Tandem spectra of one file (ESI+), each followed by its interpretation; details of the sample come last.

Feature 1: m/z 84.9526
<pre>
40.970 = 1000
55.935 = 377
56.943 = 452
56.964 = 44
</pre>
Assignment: Reads as inorganic or metal-containing ion. (p = 0.80).

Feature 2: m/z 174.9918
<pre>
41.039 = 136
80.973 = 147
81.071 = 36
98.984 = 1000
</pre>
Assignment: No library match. Tentative formulas, best first: C4H9KO3P+ (score 0.08, explains 80%).

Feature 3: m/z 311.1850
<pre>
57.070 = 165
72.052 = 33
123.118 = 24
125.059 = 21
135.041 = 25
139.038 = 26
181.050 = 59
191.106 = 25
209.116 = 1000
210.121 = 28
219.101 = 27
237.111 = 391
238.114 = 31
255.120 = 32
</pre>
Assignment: Tentative composition C17H27O5+. This spectrum alone may not be enough to confirm it. (p = 0.77).
Peaks: 57.070 C4H9+ | 181.050 C9H9O4+ (loss of C8H18O) | 209.116 C12H17O3+ (loss of C5H10O2) | 237.111 C13H17O4+ (loss of C4H10O)

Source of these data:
Source: Homo sapiens
Acquired on: 6545 Q-TOF LC/MS
Project: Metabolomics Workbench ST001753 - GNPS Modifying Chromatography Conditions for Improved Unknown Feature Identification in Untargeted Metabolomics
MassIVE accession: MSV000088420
